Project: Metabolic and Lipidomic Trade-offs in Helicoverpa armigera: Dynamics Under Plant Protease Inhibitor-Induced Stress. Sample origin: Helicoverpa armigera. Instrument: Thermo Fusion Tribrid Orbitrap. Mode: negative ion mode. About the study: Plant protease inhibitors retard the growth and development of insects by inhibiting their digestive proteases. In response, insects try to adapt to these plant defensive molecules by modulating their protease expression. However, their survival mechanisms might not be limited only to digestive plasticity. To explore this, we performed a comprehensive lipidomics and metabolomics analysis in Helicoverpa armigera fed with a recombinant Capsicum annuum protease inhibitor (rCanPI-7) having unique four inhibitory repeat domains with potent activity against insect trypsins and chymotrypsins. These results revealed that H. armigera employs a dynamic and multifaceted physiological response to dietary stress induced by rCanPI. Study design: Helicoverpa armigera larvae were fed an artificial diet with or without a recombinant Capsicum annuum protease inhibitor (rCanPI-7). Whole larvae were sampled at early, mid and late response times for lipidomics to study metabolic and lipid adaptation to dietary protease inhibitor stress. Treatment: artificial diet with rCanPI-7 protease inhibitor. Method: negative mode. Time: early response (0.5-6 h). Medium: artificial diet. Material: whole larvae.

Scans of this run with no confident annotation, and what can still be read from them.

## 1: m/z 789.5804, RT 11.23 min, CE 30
high, >20%: 729.5551 [C40H78N2O7P-]; 168.0429 [C4H11NO4P-] | mid, 5-20%: 78.9588 [O3P-] | low, <5%: 563.5240; 280.2360; 279.2330; 241.2168; 122.9849; 89.0241; 81.0609
Annotation: Likely the lipid SM 36:2;O3 (C41H81N2O7P, [M+HCOO]-).

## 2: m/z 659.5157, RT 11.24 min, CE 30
high, >20%: 659.5128 [precursor]; 140.0115 [C2H7NO4P-] | mid, 5-20%: 78.9587 [O3P-] | low, <5%: 485.9959; 411.2576; 406.2029; 406.1738; 256.0578; 149.8408; 136.0528
Annotation: C36H72N2O6P-; most likely C36H73N2O6P as [M-H]-. No structure assigned.

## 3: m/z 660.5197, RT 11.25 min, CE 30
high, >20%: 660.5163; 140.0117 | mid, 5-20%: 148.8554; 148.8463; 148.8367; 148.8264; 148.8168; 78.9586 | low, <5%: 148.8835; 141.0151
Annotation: Reads as inorganic or metal-containing ion.

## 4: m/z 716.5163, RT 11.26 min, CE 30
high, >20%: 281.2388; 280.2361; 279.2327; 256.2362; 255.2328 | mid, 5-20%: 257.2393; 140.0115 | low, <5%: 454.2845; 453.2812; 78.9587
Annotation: Tentative composition C39H73NO8P-. The selected precursor is its M+2 isotope peak.

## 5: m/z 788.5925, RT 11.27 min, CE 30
high, >20%: 742.5851 [C42H80NO9-]; 580.5324 [C36H70NO4-]; 562.5197 [C36H68NO3-]; 284.2672; 283.2639 [C18H35O2-]; 279.2328 [C18H31O2-]; 241.2167 [C15H29O2-]; 119.0346 [C4H7O4-]; 101.0243 [C4H5O3-]; 89.0242 [C3H5O3-]
Annotation: Tentative composition C43H82NO11-.

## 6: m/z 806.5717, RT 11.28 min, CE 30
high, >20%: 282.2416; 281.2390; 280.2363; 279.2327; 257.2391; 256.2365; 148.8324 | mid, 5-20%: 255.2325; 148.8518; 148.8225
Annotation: Ion formula C46H81NO8P-; adduct and structure open. This ion alone may not settle the call.

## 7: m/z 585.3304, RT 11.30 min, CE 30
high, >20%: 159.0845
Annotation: Tentative formulas, best first: C27H53O11S- 0.29; C32H49N4O2S2- 0.12. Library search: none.

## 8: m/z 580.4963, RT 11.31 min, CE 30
high, >20%: 534.4893 [C34H64NO3-]; 504.4785 [C33H62NO2-]; 310.3113 [C20H40NO-]; 205.1597 [C14H21O-] | mid, 5-20%: 352.3213 [C22H42NO2-]; 336.3268 [C22H42NO-]; 284.2675; 283.2639 [C18H35O2-]; 223.1704 [C14H23O2-]; 210.1861 [C13H24NO-]
Annotation: Tentative composition C35H66NO5-. Likely class: Fatty Acyls.
